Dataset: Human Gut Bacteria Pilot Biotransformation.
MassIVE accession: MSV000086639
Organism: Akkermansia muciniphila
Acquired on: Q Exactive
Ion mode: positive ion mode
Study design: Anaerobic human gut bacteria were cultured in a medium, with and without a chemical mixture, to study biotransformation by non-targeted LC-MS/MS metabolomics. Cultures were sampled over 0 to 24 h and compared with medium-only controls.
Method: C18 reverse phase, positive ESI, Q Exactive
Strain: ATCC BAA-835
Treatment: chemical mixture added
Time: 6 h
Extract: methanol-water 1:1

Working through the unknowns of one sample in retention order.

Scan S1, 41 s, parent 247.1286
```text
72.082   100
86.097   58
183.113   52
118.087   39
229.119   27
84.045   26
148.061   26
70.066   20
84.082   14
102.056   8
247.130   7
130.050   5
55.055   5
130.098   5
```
[M+H]+ of C10H18N2O5; a weak lead is H-glu-val-oh, CC(C)C(NC(=O)C(N)CCC(=O)O)C(=O)O or something close to it. Class: Carboxylic acids and derivatives. Confidence 0.52.
Peak assignments: 247.130 precursor; 229.119 C10H17N2O4+; 183.113 C9H15N2O2+; 148.061 C5H10NO4+; 130.050 C5H8NO3+; 118.087 C5H12NO2+; 102.056 C4H8NO2+; 86.097 C5H12N+; 84.082 C5H10N+; 84.045 C4H6NO+; 72.082 C4H10N+; 70.066 C4H8N+; 55.055 C4H7+
Candidates for C10H18N2O5 [M+H]+, with the chance of each: H-glu-val-oh, CC(C)C(NC(=O)C(N)CCC(=O)O)C(=O)O, p=0.42; gamma-glutamylvaline, CC(C)C(NC(=O)CCC(N)C(=O)O)C(=O)O, p=0.11; something else, p=0.47

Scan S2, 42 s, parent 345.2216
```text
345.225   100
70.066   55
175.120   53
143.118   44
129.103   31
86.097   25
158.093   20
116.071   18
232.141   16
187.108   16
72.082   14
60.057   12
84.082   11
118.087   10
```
[M+H]+ of C14H28N6O4; a weak lead is Gly-Ile-Arg, CCC(C)C(NC(=O)CN)C(=O)NC(CCCN=C(N)N)C(=O)O or something close to it. Class: Polypeptides. Confidence 0.51.
Peak assignments: 345.225 precursor; 232.141 C8H18N5O3+; 187.108 C8H15N2O3+; 175.120 C6H15N4O2+; 158.093 C6H12N3O2+; 143.118 C7H15N2O+; 129.103 C6H13N2O+; 118.087 C5H12NO2+; 116.071 C5H10NO2+; 86.097 C5H12N+; 84.082 C5H10N+; 72.082 C4H10N+; 70.066 C4H8N+

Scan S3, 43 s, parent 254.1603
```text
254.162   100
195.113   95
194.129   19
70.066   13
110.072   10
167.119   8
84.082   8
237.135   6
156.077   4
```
[M+H]+ of C11H19N5O2; a weak lead is Verpacamide A, NC(N)=NCCCC1NC(=O)C2CCCN2C1=O or something close to it. Class: Carboxylic acids and derivatives. Confidence 0.59.
Peak assignments: 254.162 precursor; 237.135 C11H17N4O2+; 195.113 C10H15N2O2+; 194.129 C10H16N3O+; 167.119 C9H15N2O+; 156.077 C6H10N3O2+; 110.072 C5H8N3+; 84.082 C5H10N+; 70.066 C4H8N+
Candidates for C11H19N5O2 [M+H]+, with the chance of each: Verpacamide A, NC(N)=NCCCC1NC(=O)C2CCCN2C1=O, p=0.59; something else, p=0.41

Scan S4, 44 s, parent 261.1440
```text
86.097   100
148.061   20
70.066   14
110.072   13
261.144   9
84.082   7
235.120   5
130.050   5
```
[M+H]+ of C11H20N2O5; a weak lead is Isoleucylglutamate, CCC(C)C(N)C(=O)NC(CCC(=O)O)C(=O)O or something close to it. Confidence 0.54.
Peak assignments: 261.144 precursor; 148.061 C5H10NO4+; 130.050 C5H8NO3+; 86.097 C5H12N+; 84.082 C5H10N+; 70.066 C4H8N+

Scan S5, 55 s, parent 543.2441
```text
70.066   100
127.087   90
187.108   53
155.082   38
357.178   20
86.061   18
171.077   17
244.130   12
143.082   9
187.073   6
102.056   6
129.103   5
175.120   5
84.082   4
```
C22H35N6O10+; most likely C22H34N6O10 as [M+H]+. No structure assigned. A better scan would help confirm this. Confidence 0.86.
Peak assignments: 244.130 C10H18N3O4+; 187.108 C8H15N2O3+; 175.120 C6H15N4O2+; 171.077 C7H11N2O3+; 155.082 C7H11N2O2+; 143.082 C6H11N2O2+; 129.103 C6H13N2O+; 127.087 C6H11N2O+; 102.056 C4H8NO2+; 86.061 C4H8NO+; 84.082 C5H10N+; 70.066 C4H8N+
Candidates for C22H34N6O10 [M+H]+, with the chance of each: CC(NC(=O)C1CCCN1C(=O)CNC(=O)C1CC(O)CN1C(=O)C(CCC(=O)O)NC(=O)CN)C(=O)O (in silico), p=0.15; something else, p=0.85

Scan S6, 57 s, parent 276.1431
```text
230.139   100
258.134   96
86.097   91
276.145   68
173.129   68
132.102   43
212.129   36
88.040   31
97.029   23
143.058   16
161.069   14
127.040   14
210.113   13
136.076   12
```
Best ion formula, uncertain: C11H19N5NaO2+. Class: Carboxylic acids and derivatives. Another ion of the same compound would help confirm this. Confidence 0.86.
Peak assignments: 276.145 precursor; 258.134 C11H17N5NaO+; 230.139 C10H17N5Na+; 212.129 C9H16N4O2+•; 210.113 C9H14N4O2+•; 173.129 C8H17N2O2+; 161.069 C7H10N2NaO+; 136.076 C8H10NO+; 132.102 C6H14NO2+; 127.040 C7H6NNa+•; 97.029 C5H5O2+; 88.040 C3H6NO2+; 86.097 C5H12N+

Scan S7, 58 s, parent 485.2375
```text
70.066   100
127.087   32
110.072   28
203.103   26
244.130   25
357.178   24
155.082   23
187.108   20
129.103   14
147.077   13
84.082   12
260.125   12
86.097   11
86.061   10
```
C20H33N6O8+; most likely C20H32N6O8 as [M+H]+. No structure assigned. Class: Polypeptides. Confidence 0.73.
Peak assignments: 357.178 C15H25N4O6+; 260.125 C10H18N3O5+; 244.130 C10H18N3O4+; 187.108 C8H15N2O3+; 155.082 C7H11N2O2+; 147.077 C5H11N2O3+; 129.103 C6H13N2O+; 127.087 C6H11N2O+; 110.072 C5H8N3+; 86.097 C5H12N+; 86.061 C4H8NO+; 84.082 C5H10N+; 70.066 C4H8N+

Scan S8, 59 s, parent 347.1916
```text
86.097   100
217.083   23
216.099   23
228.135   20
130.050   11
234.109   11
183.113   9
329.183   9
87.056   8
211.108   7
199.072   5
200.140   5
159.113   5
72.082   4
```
[M+H]+ of C14H26N4O6; a weak lead is Ile-Asn-Thr, CCC(C)C(N)C(=O)NC(CC(N)=O)C(=O)NC(C(=O)O)C(C)O or something close to it. Class: Polypeptides. Confidence 0.52.
Peak assignments: 329.183 C14H25N4O5+; 234.109 C8H16N3O5+; 228.135 C10H18N3O3+; 217.083 C8H13N2O5+; 216.099 C8H14N3O4+; 211.108 C10H15N2O3+; 200.140 C9H18N3O2+; 199.072 C8H11N2O4+; 183.113 C9H15N2O2+; 159.113 C7H15N2O2+; 130.050 C5H8NO3+; 87.056 C3H7N2O+; 86.097 C5H12N+; 72.082 C4H10N+
Candidates for C14H26N4O6 [M+H]+, with the chance of each: Ile-Asn-Thr, CCC(C)C(N)C(=O)NC(CC(N)=O)C(=O)NC(C(=O)O)C(C)O, p=0.42; Leu-Asn-Thr, CC(C)CC(N)C(=O)NC(CC(N)=O)C(=O)NC(C(=O)O)C(C)O, p=0.07; something else, p=0.51

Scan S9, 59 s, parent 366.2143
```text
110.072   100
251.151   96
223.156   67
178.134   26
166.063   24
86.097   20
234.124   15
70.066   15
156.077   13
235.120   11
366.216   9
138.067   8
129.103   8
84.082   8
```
C17H28N5O4+; most likely C17H27N5O4 as [M+H]+. No structure assigned. Class: Carboxylic acids and derivatives. Confidence 0.98.
Peak assignments: 366.216 precursor; 251.151 C12H19N4O2+; 235.120 C11H15N4O2+; 234.124 C12H16N3O2+; 223.156 C11H19N4O+; 178.134 C10H16N3+; 166.063 C7H8N3O2+; 156.077 C6H10N3O2+; 138.067 C6H8N3O+; 129.103 C6H13N2O+; 110.072 C5H8N3+; 86.097 C5H12N+; 84.082 C5H10N+; 70.066 C4H8N+
Candidates for C17H27N5O4 [M+H]+, with the chance of each: CCC(C)C(NC(=O)C(N)Cc1cnc[nH]1)C(=O)N1CCCC1C(=O)O, p=0.17; CC(C)CC(NC(=O)C(N)Cc1cnc[nH]1)C(=O)N1CCCC1C(=O)O, p=0.16; something else, p=0.67

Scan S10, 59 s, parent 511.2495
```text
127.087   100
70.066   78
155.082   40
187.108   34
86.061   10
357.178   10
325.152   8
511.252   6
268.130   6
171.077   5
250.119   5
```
[M+H]+ of C22H34N6O8; a weak lead is CC(NC(=O)C1CCCN1C(=O)CNC(=O)C1CC(O)CN1C(=O)C1CCCN1C(=O)CN)C(=O)O or something close to it. Class: Polypeptides. Confidence 0.65.
Peak assignments: 511.252 precursor; 357.178 C15H25N4O6+; 325.152 C14H21N4O5+; 268.130 C12H18N3O4+; 250.119 C12H16N3O3+; 187.108 C8H15N2O3+; 171.077 C7H11N2O3+; 155.082 C7H11N2O2+; 127.087 C6H11N2O+; 86.061 C4H8NO+; 70.066 C4H8N+
Candidates for C22H34N6O8 [M+H]+, with the chance of each: CC(NC(=O)C1CCCN1C(=O)CNC(=O)C1CC(O)CN1C(=O)C1CCCN1C(=O)CN)C(=O)O, p=0.65; something else, p=0.35

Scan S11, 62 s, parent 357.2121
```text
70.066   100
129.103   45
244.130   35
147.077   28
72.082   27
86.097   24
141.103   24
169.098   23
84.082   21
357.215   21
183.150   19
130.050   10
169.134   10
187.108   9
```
[M+H]+ of C16H28N4O5; a weak lead is Ile-Pro-Gln, CCC(C)C(N)C(=O)N1CCCC1C(=O)NC(CCC(N)=O)C(=O)O or something close to it. Confidence 0.52.
Peak assignments: 357.215 precursor; 244.130 C10H18N3O4+; 187.108 C8H15N2O3+; 183.150 C10H19N2O+; 169.134 C9H17N2O+; 169.098 C8H13N2O2+; 147.077 C5H11N2O3+; 141.103 C7H13N2O+; 130.050 C5H8NO3+; 129.103 C6H13N2O+; 86.097 C5H12N+; 84.082 C5H10N+; 72.082 C4H10N+; 70.066 C4H8N+
Candidates for C16H28N4O5 [M+H]+, with the chance of each: Leu-Pro-Gln, CC(C)CC(N)C(=O)N1CCCC1C(=O)NC(CCC(N)=O)C(=O)O, p=0.15; Ile-Pro-Gln, CCC(C)C(N)C(=O)N1CCCC1C(=O)NC(CCC(N)=O)C(=O)O, p=0.12; something else, p=0.73

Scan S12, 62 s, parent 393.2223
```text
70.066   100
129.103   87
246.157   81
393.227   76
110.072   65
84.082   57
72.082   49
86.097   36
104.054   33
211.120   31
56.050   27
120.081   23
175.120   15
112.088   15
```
[M+H]+ of C18H28N6O4; a weak lead is Ala-Arg-Phe, CC(N)C(=O)NC(CCCN=C(N)N)C(=O)NC(Cc1ccccc1)C(=O)O or something close to it. Class: Polypeptides. Confidence 0.51.
Peak assignments: 393.227 precursor; 246.157 C9H20N5O3+; 211.120 C9H15N4O2+; 175.120 C6H15N4O2+; 129.103 C6H13N2O+; 120.081 C8H10N+; 112.088 C5H10N3+; 110.072 C5H8N3+; 86.097 C5H12N+; 84.082 C5H10N+; 72.082 C4H10N+; 70.066 C4H8N+; 56.050 C3H6N+
Candidates for C18H28N6O4 [M+H]+, with the chance of each: Ala-Arg-Phe, CC(N)C(=O)NC(CCCN=C(N)N)C(=O)NC(Cc1ccccc1)C(=O)O, p=0.17; Phe-Ala-Arg, CC(NC(=O)C(N)Cc1ccccc1)C(=O)NC(CCCNC(=N)N)C(=O)O, p=0.12; something else, p=0.71

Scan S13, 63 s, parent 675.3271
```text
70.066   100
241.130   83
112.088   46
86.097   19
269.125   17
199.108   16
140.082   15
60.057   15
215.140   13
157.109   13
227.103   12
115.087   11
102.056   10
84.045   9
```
[M+H]+ of C27H46N8O12; a weak lead is CC(C)CC(NC(=O)C(CCC(=O)O)NC(=O)C(N)CCCN=C(N)N)C(=O)NC(CCC(=O)O)C(=O)NC(CCC(=O)O)C(=O)O or something close to it. Class: Polypeptides. Confidence 0.50.
Peak assignments: 215.140 C10H19N2O3+; 199.108 C9H15N2O3+; 157.109 C6H13N4O+; 140.082 C6H10N3O+; 115.087 C5H11N2O+; 112.088 C5H10N3+; 102.056 C4H8NO2+; 86.097 C5H12N+; 84.045 C4H6NO+; 70.066 C4H8N+

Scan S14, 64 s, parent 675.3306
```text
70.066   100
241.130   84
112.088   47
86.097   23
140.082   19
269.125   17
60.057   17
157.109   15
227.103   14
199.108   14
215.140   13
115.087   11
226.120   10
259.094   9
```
[M+H]+ of C27H46N8O12; a weak lead is CC(C)CC(NC(=O)C(CCC(=O)O)NC(=O)C(N)CCCN=C(N)N)C(=O)NC(CCC(=O)O)C(=O)NC(CCC(=O)O)C(=O)O or something close to it. Class: Polypeptides. Confidence 0.50.
Peak assignments: 226.120 C10H16N3O3+; 215.140 C10H19N2O3+; 199.108 C9H15N2O3+; 157.109 C6H13N4O+; 140.082 C6H10N3O+; 115.087 C5H11N2O+; 112.088 C5H10N3+; 86.097 C5H12N+; 70.066 C4H8N+

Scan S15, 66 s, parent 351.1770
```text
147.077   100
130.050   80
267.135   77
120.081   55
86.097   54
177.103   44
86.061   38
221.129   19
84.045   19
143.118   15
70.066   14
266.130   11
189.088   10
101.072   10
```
Best ion formula, uncertain: C14H27N2O8+. Confidence 0.52.
Peak assignments: 267.135 C13H19N2O4+; 221.129 C12H17N2O2+; 189.088 C7H13N2O4+; 177.103 C10H13N2O+; 147.077 C5H11N2O3+; 143.118 C7H15N2O+; 130.050 C5H8NO3+; 120.081 C8H10N+; 101.072 C4H9N2O+; 86.097 C5H12N+; 86.061 C4H8NO+; 84.045 C4H6NO+; 70.066 C4H8N+
